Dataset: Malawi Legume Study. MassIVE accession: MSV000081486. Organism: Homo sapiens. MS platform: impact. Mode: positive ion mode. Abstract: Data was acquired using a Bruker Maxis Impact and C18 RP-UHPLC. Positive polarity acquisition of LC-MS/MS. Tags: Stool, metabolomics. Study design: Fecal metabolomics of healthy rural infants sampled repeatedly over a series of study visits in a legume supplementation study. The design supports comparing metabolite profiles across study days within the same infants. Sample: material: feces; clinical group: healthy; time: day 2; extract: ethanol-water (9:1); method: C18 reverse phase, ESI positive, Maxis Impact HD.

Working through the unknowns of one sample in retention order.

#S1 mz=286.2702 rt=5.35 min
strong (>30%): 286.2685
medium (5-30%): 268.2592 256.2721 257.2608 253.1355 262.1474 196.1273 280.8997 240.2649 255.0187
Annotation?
Precursor loses H2O to 268.2592, CH2O2 to 240.2649.

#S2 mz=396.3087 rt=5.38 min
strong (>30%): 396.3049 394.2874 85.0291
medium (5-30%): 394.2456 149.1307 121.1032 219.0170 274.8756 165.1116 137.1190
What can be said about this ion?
Low-mass fragments fit 85.0291 C4H5O2+.

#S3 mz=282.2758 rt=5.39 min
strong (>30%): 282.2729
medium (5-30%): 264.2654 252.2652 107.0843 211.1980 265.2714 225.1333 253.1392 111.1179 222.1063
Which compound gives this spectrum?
Precursor loses H2O to 264.2654, CH2O to 252.2652.

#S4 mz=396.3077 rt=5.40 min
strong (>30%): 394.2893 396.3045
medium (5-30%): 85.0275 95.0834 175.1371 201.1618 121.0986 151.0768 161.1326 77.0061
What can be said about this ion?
Best ion formula, uncertain: C23H42NO4+. A better scan would help confirm this. Much of the strong signal is not assigned to this ion.

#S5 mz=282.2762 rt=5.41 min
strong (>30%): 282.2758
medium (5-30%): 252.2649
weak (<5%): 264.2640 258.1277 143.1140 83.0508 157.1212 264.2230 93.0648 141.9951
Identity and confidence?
Precursor loses CH2O to 252.2649.

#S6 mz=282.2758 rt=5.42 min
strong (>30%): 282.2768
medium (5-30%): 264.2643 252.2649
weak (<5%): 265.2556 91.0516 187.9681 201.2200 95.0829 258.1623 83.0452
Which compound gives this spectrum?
Precursor loses H2O to 264.2643, CH2O to 252.2649.

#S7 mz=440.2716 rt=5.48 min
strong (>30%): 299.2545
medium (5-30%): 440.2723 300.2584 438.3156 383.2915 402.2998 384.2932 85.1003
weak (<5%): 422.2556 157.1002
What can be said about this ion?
Precursor loses C2H8NO4P to 299.2545. Low-mass fragments fit 85.1003 C6H13+.

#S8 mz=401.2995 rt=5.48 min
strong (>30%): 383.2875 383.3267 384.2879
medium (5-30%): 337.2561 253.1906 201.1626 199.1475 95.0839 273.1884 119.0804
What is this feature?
Precursor loses H2O to 383.2875. Low-mass fragments fit 119.0804 C4H11N2O2+.

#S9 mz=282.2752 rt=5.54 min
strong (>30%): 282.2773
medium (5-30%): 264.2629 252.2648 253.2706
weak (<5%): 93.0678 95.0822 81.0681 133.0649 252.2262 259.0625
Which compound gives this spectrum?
Precursor loses CH2O to 252.2648.

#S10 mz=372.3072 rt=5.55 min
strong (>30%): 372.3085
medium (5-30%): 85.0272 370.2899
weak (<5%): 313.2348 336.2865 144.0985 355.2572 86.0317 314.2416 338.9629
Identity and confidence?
Precursor loses 2 H2O to 336.2865, C3H9N to 313.2348.

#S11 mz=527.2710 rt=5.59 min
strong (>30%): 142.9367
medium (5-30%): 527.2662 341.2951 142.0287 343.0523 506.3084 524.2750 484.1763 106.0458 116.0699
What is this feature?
Low-mass fragments fit 116.0699 C5H10NO2+.

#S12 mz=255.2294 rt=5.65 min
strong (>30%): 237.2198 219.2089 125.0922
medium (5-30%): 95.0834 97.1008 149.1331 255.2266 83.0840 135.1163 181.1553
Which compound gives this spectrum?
Precursor loses H2O to 237.2198, 2 H2O to 219.2089.

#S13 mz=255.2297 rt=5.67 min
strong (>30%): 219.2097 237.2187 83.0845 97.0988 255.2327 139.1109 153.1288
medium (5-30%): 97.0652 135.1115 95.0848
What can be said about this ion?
Precursor loses H2O to 237.2187, 2 H2O to 219.2097. The ion is C16H31O2+. A better scan would help confirm this. (p = 0.91)

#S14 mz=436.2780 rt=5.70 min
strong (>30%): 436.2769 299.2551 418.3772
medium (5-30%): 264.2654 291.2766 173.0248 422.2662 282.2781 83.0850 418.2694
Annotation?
Precursor loses H2O to 418.2694. Low-mass fragments fit 83.0850 C6H11+.

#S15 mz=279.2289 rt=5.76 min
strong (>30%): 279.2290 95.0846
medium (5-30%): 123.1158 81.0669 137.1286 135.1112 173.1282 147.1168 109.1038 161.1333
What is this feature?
Best ion formula, uncertain: C16H32NaO2+. A better scan would help confirm this.

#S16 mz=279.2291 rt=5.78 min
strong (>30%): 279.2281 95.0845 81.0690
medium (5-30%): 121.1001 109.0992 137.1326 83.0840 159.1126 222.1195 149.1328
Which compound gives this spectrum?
Best ion formula, uncertain: C16H32NaO2+. A better scan would help confirm this.

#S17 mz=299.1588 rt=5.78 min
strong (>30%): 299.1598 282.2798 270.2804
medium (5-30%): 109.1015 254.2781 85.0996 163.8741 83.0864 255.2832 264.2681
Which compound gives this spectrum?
Low-mass fragments fit 109.1015 C8H13+, 83.0864 C6H11+.

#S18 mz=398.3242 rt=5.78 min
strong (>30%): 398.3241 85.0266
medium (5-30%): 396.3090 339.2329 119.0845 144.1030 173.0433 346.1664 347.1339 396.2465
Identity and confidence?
Best ion formula, uncertain: C23H44NO4+. A better scan would help confirm this.

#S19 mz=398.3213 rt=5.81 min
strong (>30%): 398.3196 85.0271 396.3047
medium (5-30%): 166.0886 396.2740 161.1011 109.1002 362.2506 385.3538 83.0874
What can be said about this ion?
Not annotated.

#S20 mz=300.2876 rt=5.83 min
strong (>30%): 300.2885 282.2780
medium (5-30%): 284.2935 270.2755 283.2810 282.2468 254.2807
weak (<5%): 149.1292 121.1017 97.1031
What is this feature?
Precursor loses H2O to 282.2780, CH2O to 270.2755, CH2O2 to 254.2807. Best ion formula, uncertain: C18H38NO2+.

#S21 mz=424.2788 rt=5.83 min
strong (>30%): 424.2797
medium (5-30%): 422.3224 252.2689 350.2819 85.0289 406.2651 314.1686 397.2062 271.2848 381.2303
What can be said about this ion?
Best ion formula, uncertain: C20H43NO6P+. A better scan would help confirm this.

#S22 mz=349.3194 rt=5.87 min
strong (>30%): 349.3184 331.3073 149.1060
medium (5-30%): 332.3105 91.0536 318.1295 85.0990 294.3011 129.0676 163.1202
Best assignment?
Precursor loses H2O to 331.3073. Best ion formula, uncertain: C20H42N2NaO+. This ion alone may not settle the call. (p = 0.68)

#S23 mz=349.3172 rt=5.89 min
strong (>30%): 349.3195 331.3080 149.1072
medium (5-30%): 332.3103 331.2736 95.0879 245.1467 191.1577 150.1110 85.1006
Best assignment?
Precursor loses H2O to 331.3080. Low-mass fragments fit 149.1072 C9H13N2+, 85.1006 C6H13+.

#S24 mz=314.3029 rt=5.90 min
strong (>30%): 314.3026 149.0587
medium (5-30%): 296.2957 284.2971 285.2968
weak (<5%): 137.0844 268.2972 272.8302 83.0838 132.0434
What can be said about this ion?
Precursor loses CH2O2 to 268.2972.

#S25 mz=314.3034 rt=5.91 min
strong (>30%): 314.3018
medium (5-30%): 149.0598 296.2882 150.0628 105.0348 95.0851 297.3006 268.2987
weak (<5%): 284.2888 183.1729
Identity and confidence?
Precursor loses CH2O2 to 268.2987. Low-mass fragments fit 95.0851 C7H11+.

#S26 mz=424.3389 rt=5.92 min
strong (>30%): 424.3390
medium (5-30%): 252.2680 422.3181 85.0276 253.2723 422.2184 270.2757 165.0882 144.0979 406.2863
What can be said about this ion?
The ion is C25H46NO4+. A better scan would help confirm this.

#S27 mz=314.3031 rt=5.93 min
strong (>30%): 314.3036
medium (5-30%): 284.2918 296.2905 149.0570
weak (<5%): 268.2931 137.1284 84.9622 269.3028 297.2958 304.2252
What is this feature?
Precursor loses CH2O to 284.2918. The ion is C19H40NO2+. A better scan would help confirm this.

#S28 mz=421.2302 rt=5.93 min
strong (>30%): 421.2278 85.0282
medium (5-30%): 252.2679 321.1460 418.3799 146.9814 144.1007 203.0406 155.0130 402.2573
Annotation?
Low-mass fragments fit 85.0282 C4H5O2+.

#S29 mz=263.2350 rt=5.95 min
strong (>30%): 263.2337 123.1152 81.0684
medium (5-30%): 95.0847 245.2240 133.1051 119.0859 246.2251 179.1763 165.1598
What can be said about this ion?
Precursor loses H2O to 245.2240. Formula candidates: C16H32NaO+ (64% of fragment height).

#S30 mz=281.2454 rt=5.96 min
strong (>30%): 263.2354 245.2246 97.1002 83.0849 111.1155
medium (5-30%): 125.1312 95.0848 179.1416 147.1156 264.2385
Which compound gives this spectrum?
Precursor loses H2O to 263.2354, 2 H2O to 245.2246. Ion C18H33O2+, likely [M+H]+ of C18H32O2; structure open. (p = 0.84)

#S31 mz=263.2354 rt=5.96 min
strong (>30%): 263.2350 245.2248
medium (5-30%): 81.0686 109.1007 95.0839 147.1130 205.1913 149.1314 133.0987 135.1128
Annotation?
Precursor loses H2O to 245.2248. The ion is C18H31O+. A better scan would help confirm this. (p = 0.95)

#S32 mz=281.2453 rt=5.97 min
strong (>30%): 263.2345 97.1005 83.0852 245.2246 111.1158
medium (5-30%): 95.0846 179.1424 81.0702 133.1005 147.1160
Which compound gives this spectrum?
Precursor loses H2O to 263.2345, 2 H2O to 245.2246. Fragment formulas: 245.2246 C18H29+, 111.1158 C8H15+, 97.1005 C7H13+, 83.0852 C6H11+. Ion C18H33O2+, likely [M+H]+ of C18H32O2; structure open. Class: Fatty Acyls. (p = 0.84)

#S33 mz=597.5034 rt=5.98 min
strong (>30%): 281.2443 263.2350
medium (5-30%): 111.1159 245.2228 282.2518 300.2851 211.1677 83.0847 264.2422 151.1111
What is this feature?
Fragment formulas: 263.2350 C18H31O+, 211.1677 C13H23O2+, 111.1159 C8H15+, 83.0847 C6H11+. The ion is C36H69O6+. Class: Fatty Acyls. (p = 0.99)

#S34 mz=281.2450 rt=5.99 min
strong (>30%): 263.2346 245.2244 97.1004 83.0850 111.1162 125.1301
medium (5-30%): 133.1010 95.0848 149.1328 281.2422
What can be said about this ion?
Precursor loses H2O to 263.2346, 2 H2O to 245.2244. Ion C18H33O2+, likely [M+H]+ of C18H32O2; structure open.
